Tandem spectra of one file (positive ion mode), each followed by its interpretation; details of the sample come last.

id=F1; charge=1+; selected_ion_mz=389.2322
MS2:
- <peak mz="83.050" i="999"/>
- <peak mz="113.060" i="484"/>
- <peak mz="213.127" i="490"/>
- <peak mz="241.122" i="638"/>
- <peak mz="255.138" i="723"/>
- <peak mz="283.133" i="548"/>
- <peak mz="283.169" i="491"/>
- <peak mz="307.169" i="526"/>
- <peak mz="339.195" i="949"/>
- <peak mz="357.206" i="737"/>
Assigned ions: 357.206 C22H29O4+, 339.195 C22H27O3+, 255.138 C17H19O2+, 83.050 C5H7O+. Ion C23H33O5+, likely [M+H]+ of C23H32O5; structure open. tR 509 s.

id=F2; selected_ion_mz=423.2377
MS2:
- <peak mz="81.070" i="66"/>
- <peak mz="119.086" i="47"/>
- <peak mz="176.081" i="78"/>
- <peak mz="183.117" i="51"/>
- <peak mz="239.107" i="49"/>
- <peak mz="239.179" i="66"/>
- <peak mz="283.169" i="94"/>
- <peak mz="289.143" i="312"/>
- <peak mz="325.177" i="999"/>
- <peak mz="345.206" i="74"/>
Ion formula probably C23H35O7+. tR 465 s.

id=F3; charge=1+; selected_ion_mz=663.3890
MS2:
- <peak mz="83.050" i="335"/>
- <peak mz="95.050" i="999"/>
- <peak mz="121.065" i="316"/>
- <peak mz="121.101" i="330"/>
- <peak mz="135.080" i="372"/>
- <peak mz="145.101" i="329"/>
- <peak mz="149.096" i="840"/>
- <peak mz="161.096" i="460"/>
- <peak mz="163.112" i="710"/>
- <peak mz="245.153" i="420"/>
Candidate ion formulas, none certain: C40H55O8+ (95% of fragment height). Top candidate: [M+H]+ of C40H54O8. By mass alone: 163.112 C11H15O+, 121.065 C8H9O+, 95.050 C6H7O+. tR 521 s.

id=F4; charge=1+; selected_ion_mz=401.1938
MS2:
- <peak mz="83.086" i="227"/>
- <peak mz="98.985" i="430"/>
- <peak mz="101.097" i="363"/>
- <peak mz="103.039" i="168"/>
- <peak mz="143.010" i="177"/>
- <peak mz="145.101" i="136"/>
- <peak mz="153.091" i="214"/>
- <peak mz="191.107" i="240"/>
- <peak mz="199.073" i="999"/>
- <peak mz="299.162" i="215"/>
Peaks explained: 199.073 C6H16O5P+, 98.985 H4O4P+. Ion C16H34O9P+, likely [M+H]+ of C16H33O9P; structure open. tR 504 s.

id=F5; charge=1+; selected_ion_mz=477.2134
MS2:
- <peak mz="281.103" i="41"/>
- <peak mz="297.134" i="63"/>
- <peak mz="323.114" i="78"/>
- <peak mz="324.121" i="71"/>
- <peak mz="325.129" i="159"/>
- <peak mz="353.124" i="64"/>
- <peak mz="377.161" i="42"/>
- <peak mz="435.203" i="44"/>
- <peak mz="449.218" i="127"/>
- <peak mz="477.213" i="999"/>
Ion C26H29N4O5+, likely [M+H]+ of C26H28N4O5; structure open. tR 460 s.

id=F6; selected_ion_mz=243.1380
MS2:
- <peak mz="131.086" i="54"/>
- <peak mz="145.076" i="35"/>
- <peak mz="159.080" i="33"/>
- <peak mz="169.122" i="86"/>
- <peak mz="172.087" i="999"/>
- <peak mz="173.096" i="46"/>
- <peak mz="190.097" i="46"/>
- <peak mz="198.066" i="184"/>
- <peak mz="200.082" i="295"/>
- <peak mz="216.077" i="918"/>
Ion formula probably C16H19O2+. Another ion of the same compound would help confirm this. tR 478 s.

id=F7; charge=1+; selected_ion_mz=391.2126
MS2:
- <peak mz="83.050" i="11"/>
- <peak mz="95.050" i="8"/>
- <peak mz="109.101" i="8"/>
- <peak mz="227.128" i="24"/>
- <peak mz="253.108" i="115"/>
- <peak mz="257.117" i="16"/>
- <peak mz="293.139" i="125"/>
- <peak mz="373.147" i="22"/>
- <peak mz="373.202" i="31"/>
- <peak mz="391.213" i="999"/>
Losses from the precursor: H2O to 373.202. By mass alone: 109.101 C8H13+, 95.050 C6H7O+. tR 481 s.

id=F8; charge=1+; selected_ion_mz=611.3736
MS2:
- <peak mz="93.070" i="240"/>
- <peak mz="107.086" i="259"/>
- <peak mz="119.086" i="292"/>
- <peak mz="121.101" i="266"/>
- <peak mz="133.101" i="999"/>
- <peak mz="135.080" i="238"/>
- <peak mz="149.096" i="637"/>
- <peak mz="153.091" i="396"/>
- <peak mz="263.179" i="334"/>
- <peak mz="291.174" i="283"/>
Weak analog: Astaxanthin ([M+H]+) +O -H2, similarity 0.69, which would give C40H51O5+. Candidate ion formulas, none certain: C40H51O5+ (96% of fragment height). Top candidate: [M+H]+ of C40H50O5. Under C40H51O5+: fragments: 263.179 C20H23+, 153.091 C9H13O2+, 119.086 C9H11+. tR 508 s.

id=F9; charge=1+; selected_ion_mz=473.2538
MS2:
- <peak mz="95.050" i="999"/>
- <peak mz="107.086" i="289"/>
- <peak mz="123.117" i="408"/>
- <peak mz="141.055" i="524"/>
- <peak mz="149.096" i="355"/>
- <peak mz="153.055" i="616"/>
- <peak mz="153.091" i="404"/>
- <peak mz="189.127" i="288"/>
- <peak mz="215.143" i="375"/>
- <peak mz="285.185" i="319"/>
Ion C27H37O7+, likely [M+H]+ of C27H36O7; structure open. tR 486 s.

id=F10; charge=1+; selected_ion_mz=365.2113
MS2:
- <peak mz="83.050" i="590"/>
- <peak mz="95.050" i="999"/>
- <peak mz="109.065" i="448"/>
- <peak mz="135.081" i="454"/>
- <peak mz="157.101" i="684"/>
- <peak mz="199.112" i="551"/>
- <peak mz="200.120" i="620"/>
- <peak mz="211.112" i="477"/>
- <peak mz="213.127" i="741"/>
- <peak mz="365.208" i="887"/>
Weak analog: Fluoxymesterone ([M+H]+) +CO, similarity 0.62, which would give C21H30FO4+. Candidate ion formulas, none certain: C24H29O3+ (94% of fragment height). By mass alone: 157.101 C12H13+, 109.065 C7H9O+, 95.050 C6H7O+. tR 457 s.

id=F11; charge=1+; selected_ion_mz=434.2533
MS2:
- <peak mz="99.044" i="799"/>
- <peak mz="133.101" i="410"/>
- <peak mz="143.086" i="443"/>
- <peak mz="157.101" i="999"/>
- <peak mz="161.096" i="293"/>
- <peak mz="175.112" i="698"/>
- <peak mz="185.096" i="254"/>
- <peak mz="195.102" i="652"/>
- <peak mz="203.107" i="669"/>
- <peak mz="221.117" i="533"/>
Candidate ion formulas, none certain: C24H36NO6+ (100% of fragment height). Under C24H36NO6+: peaks explained: 203.107 C13H15O2+, 175.112 C12H15O+, 157.101 C12H13+, 99.044 C5H7O2+. tR 495 s.

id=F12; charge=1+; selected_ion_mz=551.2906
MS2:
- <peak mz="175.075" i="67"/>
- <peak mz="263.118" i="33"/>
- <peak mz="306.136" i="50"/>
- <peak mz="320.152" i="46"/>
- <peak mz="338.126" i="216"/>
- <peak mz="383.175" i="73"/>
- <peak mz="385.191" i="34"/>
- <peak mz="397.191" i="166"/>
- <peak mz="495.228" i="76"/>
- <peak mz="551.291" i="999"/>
Candidate ion formulas, none certain: C35H39N2O4+ (97% of fragment height). Top candidate: [M+H]+ of C35H38N2O4. Losses from the precursor: C4H8 to 495.228. tR 506 s.

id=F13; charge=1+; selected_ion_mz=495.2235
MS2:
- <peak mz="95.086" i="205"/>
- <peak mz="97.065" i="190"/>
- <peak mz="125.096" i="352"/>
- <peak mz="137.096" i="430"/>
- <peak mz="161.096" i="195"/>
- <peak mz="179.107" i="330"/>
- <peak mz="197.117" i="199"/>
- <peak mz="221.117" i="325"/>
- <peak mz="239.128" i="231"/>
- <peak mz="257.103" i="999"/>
Candidate ion formulas, none certain: C26H31N4O6+ (96% of fragment height). By mass alone: 137.096 C9H13O+, 125.096 C8H13O+, 97.065 C6H9O+, 95.086 C7H11+. tR 482 s.

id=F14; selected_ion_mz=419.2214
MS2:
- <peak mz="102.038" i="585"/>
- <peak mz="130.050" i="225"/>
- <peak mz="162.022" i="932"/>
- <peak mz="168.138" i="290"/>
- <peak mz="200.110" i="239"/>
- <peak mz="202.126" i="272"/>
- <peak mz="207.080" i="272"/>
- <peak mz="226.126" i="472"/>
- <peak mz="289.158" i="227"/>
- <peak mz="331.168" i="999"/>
Candidate ion formulas, none certain: C19H35N2O6S+ (92% of fragment height). Top candidate: [M+H]+ of C19H34N2O6S. Under C19H35N2O6S+: assigned ions: 331.168 C15H27N2O4S+, 226.126 C12H20NOS+, 202.126 C10H20NOS+, 168.138 C10H18NO+, 162.022 C5H8NO3S+, 102.038 C4H8NS+. tR 459 s.

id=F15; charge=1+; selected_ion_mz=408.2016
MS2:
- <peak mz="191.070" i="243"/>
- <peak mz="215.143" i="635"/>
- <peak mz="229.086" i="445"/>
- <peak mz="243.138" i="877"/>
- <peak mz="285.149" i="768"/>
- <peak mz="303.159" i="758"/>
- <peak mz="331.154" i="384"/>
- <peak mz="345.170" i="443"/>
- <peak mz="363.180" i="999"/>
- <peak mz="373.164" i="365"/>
Ion formula probably C21H30NO7+. tR 507 s.

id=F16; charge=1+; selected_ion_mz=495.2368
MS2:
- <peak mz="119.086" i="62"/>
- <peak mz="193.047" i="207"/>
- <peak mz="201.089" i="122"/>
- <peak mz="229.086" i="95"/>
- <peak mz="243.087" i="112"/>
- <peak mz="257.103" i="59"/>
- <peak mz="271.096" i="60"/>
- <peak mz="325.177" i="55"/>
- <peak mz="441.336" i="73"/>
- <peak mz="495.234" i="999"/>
By mass alone: 119.086 C9H11+. tR 488 s.

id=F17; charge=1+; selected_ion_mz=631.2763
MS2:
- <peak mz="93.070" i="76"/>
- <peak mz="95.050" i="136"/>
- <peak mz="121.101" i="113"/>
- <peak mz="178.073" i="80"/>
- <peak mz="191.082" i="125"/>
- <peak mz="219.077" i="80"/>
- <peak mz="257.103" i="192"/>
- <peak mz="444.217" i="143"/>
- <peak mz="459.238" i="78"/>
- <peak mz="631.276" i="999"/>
Candidate ion formulas, none certain: C34H39N4O8+ (95% of fragment height). By mass alone: 95.050 C6H7O+. tR 522 s.

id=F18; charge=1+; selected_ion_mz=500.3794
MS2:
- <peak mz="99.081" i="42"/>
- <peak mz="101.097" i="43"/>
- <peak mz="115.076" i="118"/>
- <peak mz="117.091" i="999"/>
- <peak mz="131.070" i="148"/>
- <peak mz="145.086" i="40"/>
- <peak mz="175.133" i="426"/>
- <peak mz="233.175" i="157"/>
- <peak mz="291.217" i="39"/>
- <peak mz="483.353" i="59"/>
[M+NH4]+ of C24H50O9, probably PPG (8), CC(O)COC(C)COC(C)COC(C)COC(C)COC(C)COC(C)COC(C)CO. Class: Organooxygen compounds. tR 466 s.
Possible structures for C24H50O9 [M+NH4]+ (probability): PPG (8), CC(O)COC(C)COC(C)COC(C)COC(C)COC(C)COC(C)COC(C)CO 77% | OCCCOCCCOCCCOCCCOCCCOCCCOCCCOCCCO 5% | CC(O)COC(C)COC(C)COC(C)COCC(C)OCC(C)OCC(C)OCC(C)O 4% | not listed 14%

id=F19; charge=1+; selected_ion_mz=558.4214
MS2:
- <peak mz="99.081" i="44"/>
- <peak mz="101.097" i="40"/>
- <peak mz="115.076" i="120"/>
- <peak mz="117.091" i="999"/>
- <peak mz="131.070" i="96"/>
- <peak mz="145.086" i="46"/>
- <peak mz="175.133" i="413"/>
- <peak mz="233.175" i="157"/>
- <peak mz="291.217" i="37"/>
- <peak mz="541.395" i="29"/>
Peaks explained: 233.175 C12H25O4+, 175.133 C9H19O3+, 117.091 C6H13O2+, 115.076 C6H11O2+. Tentatively PPG (9), CC(O)COC(C)COC(C)COC(C)COC(C)COC(C)COC(C)COC(C)COC(C)CO (C27H56O10, [M+NH4]+). Class: Organooxygen compounds. tR 506 s.
Possible structures for C27H56O10 [M+NH4]+ (probability): PPG (9), CC(O)COC(C)COC(C)COC(C)COC(C)COC(C)COC(C)COC(C)COC(C)CO 67% | not listed 33%

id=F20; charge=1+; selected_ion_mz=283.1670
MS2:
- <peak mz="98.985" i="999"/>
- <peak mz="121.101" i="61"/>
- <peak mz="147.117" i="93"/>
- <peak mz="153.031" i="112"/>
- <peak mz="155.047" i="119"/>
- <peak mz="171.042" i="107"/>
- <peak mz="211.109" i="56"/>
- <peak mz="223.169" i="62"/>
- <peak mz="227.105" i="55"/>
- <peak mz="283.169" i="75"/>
Ion formula probably C17H24NaO2+. Another ion of the same compound would help confirm this. tR 504 s.

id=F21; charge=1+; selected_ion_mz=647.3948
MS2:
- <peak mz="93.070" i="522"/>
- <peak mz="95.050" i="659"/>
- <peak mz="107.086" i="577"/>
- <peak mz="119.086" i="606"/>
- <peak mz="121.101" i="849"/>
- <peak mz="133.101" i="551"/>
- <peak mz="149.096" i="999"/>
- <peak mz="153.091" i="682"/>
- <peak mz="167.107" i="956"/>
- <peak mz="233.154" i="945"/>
Assigned ions: 233.154 C15H21O2+, 167.107 C10H15O2+. Ion formula probably C40H55O7+. tR 491 s.

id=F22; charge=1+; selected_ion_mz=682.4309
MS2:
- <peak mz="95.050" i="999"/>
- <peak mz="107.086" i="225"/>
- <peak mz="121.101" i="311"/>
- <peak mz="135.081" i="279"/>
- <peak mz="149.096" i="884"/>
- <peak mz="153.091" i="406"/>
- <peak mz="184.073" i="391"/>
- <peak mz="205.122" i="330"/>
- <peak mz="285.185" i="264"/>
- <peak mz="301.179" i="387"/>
Candidate ion formulas, none certain: C40H60NO8+ (100% of fragment height). By mass alone: 153.091 C9H13O2+, 107.086 C8H11+, 95.050 C6H7O+. tR 519 s.

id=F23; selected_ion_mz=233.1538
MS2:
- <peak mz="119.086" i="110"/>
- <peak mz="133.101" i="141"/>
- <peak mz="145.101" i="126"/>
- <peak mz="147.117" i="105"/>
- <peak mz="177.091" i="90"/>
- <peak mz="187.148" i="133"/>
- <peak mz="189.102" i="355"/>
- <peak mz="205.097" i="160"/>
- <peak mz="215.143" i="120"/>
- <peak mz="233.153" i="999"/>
Fragments: 215.143 C15H19O+, 187.148 C14H19+, 119.086 C9H11+. Ion formula C15H21O2+; adduct and structure open. tR 454 s.

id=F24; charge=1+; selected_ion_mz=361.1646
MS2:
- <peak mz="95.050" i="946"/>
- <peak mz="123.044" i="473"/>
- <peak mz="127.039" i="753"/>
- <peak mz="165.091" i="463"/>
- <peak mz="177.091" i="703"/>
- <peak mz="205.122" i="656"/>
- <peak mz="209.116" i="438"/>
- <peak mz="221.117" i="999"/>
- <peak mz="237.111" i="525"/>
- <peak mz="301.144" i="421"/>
Fragment formulas: 221.117 C13H17O3+, 95.050 C6H7O+. Ion C20H25O6+, likely [M+H]+ of C20H24O6; structure open. tR 487 s.

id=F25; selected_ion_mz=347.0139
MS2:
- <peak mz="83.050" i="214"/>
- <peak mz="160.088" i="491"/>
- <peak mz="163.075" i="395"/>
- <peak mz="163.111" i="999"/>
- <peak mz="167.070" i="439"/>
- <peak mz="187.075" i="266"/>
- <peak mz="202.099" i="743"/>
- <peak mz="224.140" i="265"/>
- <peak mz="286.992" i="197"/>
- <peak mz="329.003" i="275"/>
Losses from the precursor: H2O to 329.003, C2H4O2 to 286.992. By mass alone: 83.050 C5H7O+. tR 519 s.

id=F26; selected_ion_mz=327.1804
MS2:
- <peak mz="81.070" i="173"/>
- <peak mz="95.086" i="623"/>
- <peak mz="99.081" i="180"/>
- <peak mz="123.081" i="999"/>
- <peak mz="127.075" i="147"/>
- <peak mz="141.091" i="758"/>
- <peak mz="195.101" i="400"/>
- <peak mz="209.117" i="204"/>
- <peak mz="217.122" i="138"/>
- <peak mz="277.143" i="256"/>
Assigned ions: 277.143 C16H21O4+, 209.117 C12H17O3+, 195.101 C11H15O3+, 141.091 C8H13O2+, 99.081 C6H11O+, 95.086 C7H11+. Ion C17H27O6+, likely [M+H]+ of C17H26O6; structure open. tR 479 s.

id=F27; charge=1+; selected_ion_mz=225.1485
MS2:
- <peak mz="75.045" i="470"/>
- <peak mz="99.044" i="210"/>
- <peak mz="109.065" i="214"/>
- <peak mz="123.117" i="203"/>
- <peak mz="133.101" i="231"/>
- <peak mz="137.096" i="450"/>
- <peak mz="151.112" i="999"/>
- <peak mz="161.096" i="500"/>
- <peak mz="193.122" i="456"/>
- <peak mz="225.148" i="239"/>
Ion C13H21O3+, likely [M+H]+ of C13H20O3; structure open. tR 455 s.

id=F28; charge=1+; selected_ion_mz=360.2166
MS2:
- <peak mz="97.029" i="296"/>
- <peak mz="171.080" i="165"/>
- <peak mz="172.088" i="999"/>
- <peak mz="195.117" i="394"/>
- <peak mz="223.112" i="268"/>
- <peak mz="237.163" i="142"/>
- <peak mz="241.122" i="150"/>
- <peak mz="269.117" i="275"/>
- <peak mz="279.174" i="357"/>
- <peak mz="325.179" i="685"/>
Ion C21H30NO4+, likely [M+NH4]+ of C21H26O4; structure open. tR 517 s.

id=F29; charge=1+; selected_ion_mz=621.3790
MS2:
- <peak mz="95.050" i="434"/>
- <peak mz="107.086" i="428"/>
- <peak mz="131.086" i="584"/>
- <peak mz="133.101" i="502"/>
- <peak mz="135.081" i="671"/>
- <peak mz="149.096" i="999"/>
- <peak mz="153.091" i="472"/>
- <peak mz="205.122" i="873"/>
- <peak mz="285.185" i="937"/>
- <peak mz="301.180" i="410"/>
Candidate ion formulas, none certain: C38H53O7+ (87% of fragment height). Top candidate: [M+H]+ of C38H52O7. By mass alone: 153.091 C9H13O2+, 131.086 C10H11+, 107.086 C8H11+. tR 494 s.

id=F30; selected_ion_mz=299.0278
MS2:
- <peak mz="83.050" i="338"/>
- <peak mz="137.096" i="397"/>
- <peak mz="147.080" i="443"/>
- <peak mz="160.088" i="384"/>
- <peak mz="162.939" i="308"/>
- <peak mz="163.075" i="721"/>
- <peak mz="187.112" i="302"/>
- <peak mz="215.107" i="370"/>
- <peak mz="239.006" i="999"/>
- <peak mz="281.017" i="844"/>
Peaks explained: 281.017 C13H14BrO2+, 239.006 C11H12BrO+, 163.075 C10H11O2+. Ion C13H16BrO3+, likely [M+H]+ of C13H15BrO3; structure open. tR 500 s.

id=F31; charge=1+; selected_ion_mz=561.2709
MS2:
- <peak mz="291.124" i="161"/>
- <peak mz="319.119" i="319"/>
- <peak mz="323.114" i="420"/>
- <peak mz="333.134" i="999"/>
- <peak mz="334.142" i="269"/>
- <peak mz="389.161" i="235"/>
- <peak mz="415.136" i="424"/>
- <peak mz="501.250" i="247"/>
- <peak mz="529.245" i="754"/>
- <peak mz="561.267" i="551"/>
Losses from the precursor: CH4O to 529.245, C2H4O2 to 501.250. tR 494 s.

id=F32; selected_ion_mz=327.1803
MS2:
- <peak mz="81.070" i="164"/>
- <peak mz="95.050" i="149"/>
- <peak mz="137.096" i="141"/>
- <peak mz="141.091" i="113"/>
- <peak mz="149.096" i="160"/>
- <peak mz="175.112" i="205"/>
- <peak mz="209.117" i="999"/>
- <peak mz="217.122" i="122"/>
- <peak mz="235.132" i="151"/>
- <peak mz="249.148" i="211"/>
Ion C17H27O6+, likely [M+H]+ of C17H26O6; structure open. tR 504 s.

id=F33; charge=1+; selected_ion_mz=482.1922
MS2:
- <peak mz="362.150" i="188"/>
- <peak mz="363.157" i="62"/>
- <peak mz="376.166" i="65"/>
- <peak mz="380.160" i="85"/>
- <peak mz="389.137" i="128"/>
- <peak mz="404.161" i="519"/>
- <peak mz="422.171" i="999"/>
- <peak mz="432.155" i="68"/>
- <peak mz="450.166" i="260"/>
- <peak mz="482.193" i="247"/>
Ion C25H28N3O7+, likely [M+H]+ of C25H27N3O7; structure open. Class: Tetrapyrroles and derivatives. tR 507 s.

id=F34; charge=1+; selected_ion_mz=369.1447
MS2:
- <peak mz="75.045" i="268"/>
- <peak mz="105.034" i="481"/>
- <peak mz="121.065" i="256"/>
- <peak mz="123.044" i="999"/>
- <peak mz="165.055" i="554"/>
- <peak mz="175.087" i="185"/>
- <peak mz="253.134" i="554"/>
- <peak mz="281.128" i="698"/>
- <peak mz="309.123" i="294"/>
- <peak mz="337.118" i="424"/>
Candidate ion formulas, none certain: C20H21N2O5+ (87% of fragment height). Top candidate: [M+H]+ of C20H20N2O5. Losses from the precursor: CH4O to 337.118, C2H4O2 to 309.123. By mass alone: 123.044 C7H7O2+, 121.065 C8H9O+. tR 494 s.

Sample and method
Source given for the study: Bacillariophyta
Mass spectrometer: Q Exactive
Preparation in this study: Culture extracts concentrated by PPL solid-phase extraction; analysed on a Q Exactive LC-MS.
Study design: The design appears to include several culture groups (coded 1, 2 and C) with blanks and a pooled QC.
Extract: PPL solid-phase extraction
Data set: Non-targeted metabolomics of diatom culture extracts
Tags: Diatom, Exometabolome, Environmental Metabolomics
